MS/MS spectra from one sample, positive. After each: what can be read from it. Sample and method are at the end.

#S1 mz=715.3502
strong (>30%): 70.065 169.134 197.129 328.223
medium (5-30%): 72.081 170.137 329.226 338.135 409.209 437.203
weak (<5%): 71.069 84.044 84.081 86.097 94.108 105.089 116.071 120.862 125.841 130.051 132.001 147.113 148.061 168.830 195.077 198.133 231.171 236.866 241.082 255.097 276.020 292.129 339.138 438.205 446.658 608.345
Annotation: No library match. No confident formula. Fragments with one fitting formula: 72.081 C4H10N+, 70.065 C4H8N+. Observed at 4.4 min.

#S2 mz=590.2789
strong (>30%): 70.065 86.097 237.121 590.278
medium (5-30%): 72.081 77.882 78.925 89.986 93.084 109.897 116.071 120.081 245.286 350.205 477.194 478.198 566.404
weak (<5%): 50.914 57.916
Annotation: C26H41N5NaO9+; most likely C26H41N5O9 as [M+Na]+. No structure assigned. This scan alone may not settle the call. Observed at 4.4 min.

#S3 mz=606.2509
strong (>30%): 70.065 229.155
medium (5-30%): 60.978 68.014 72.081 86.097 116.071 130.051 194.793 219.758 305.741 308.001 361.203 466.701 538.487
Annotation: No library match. No confident formula. Fragments with one fitting formula: 116.071 C5H10NO2+, 72.081 C4H10N+, 70.065 C4H8N+. Observed at 4.4 min.

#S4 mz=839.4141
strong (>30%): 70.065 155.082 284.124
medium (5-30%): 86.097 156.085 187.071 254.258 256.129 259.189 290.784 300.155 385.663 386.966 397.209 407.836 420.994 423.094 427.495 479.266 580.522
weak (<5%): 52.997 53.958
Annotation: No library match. No confident formula. Fragments with one fitting formula: 86.097 C5H12N+, 70.065 C4H8N+. Observed at 4.5 min.

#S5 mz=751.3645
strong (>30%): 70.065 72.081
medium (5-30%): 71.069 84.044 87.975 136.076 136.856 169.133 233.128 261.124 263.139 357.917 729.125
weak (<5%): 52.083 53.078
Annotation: Fragments: 72.081 C4H10N+, 70.065 C4H8N+. Tentatively CC(C)C(NC(=O)C1CCCN1C(=O)C(N)Cc1ccc(O)cc1)C(=O)NC(CCC(=O)O)C(=O)N1CCCC1C(=O)NC(Cc1ccccc1)C(=O)O or a related isomer (C38H50N6O10, [M+H]+). Likely class: Carboxylic acids and derivatives. Observed at 4.5 min.
Chance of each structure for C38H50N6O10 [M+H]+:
  CC(C)C(NC(=O)C1CCCN1C(=O)C(N)Cc1ccc(O)cc1)C(=O)NC(CCC(=O)O)C(=O)N1CCCC1C(=O)NC(Cc1ccccc1)C(=O)O 59%
  something else 41%

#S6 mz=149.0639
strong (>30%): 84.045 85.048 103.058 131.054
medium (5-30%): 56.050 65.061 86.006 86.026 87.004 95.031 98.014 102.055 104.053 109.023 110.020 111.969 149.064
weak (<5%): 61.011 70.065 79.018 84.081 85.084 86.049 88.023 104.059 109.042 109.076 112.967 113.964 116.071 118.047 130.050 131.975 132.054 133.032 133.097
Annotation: Ion formula C5H10NO4+; adduct and structure open. The selected precursor is its M+1 isotope peak. Observed at 4.6 min.

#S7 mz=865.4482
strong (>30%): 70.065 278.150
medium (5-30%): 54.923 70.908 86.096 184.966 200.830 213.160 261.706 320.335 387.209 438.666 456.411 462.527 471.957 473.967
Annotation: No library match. No confident formula. Fragments with one fitting formula: 86.096 C5H12N+, 70.065 C4H8N+. Observed at 4.9 min.

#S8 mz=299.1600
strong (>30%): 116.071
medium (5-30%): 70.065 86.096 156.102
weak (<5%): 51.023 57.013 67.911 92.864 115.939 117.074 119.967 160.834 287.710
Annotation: Fragments: 156.102 C8H14NO2+, 116.071 C5H10NO2+, 86.096 C5H12N+, 70.065 C4H8N+. Tentatively CCC(C)C(NC(=O)C1CO1)C(=O)N1CCCC1C(=O)O or a related isomer (C14H22N2O5, [M+H]+). Likely class: Carboxylic acids and derivatives. Observed at 5.0 min.
Chance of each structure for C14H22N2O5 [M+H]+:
  CCC(C)C(NC(=O)C1CO1)C(=O)N1CCCC1C(=O)O 17%
  CCC(C)C(NC(=O)C(C)=O)C(=O)N1CCCC1C(=O)O (in silico) 3%
  something else 80%

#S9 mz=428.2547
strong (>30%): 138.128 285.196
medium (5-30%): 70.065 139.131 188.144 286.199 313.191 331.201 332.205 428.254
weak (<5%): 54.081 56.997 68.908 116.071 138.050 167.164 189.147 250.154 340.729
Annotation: Fragment formulas: 285.196 C18H25N2O+, 188.144 C13H18N+, 138.128 C9H16N+. C24H34N3O4+; most likely C24H33N3O4 as [M+H]+. No structure assigned. Likely class: Carboxylic acids and derivatives. Observed at 5.3 min.

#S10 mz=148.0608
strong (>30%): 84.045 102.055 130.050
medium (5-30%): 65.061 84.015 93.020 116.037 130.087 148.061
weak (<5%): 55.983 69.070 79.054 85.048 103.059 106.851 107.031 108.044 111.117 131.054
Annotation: Main product ions: 130.050 C5H8NO3+, 102.055 C4H8NO2+, 84.045 C4H6NO+. Tentatively glutamic acid, NC(CCC(=O)O)C(=O)O or a related isomer (C5H9NO4, [M+H]+). Likely class: Carboxylic acids and derivatives. Observed at 5.4 min.
Chance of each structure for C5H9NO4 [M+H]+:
  glutamic acid, NC(CCC(=O)O)C(=O)O 40%
  4,5-dihydroxypyrrolidine-2-carboxylic acid, O=C(O)C1CC(O)C(O)N1 4%
  something else 56%

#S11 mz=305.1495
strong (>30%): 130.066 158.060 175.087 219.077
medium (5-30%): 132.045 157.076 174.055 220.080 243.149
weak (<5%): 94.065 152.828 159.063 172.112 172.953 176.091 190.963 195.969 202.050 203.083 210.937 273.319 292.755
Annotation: Fragment formulas: 219.077 C11H11N2O3+, 158.060 C10H8NO+. C16H21N2O4+; most likely C16H20N2O4 as [M+H]+. No structure assigned. Observed at 5.6 min.

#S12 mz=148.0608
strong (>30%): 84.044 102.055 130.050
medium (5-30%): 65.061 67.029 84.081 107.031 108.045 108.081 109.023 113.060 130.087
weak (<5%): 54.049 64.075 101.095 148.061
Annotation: Tentatively glutamic acid, NC(CCC(=O)O)C(=O)O or a related isomer (C5H9NO4, [M+H]+). Likely class: Carboxylic acids and derivatives. Observed at 6.0 min.
Chance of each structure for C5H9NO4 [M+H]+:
  glutamic acid, NC(CCC(=O)O)C(=O)O 39%
  4,5-dihydroxypyrrolidine-2-carboxylic acid, O=C(O)C1CC(O)C(O)N1 4%
  something else 57%

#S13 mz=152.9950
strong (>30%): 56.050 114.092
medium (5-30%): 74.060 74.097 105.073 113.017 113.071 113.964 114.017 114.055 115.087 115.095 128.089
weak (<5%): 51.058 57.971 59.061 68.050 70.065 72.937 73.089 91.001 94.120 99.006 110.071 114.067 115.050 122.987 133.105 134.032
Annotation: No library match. No confident formula. Observed at 6.0 min.

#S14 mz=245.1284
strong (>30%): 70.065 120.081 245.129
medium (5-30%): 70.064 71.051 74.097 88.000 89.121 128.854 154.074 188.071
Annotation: Main product ions: 120.081 C8H10N+, 70.065 C4H8N+. Tentatively cyclo(L-Phe-D-Pro), O=C1NC(Cc2ccccc2)C(=O)N2CCCC12 or a related isomer (C14H16N2O2, [M+H]+). Observed at 6.3 min.
Chance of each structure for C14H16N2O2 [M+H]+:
  cyclo(L-Phe-D-Pro), O=C1NC(Cc2ccccc2)C(=O)N2CCCC12 53%
  something else 47%

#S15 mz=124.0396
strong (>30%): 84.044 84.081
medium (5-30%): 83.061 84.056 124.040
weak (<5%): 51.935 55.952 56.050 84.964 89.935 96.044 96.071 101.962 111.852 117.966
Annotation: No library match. No confident formula. Fragments with one fitting formula: 84.044 C4H6NO+. Observed at 6.4 min.

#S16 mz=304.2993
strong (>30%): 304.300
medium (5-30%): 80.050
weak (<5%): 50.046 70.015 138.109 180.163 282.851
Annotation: Tentative composition C21H38N+. Observed at 6.9 min.

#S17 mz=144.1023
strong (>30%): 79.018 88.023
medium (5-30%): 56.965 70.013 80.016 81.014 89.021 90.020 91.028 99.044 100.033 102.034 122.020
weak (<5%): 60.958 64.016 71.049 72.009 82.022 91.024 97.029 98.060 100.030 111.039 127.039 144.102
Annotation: Fragment formulas: 99.044 C5H7O2+, 79.018 C5H3O+. Tentative composition C7H14NO2+. Much of the strong signal is not assigned to this ion. Observed at 8.6 min.

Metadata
Organism or sample type: Staphylococcus aureus
Acquired on: Q Exactive
Preparation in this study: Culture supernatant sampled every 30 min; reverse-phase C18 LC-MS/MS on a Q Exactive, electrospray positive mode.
Run details: strain: USA300; time: 210 min; material: culture supernatant; method: C18 reverse phase, positive ESI, Q Exactive; medium: RPMI + 10% LB
Project: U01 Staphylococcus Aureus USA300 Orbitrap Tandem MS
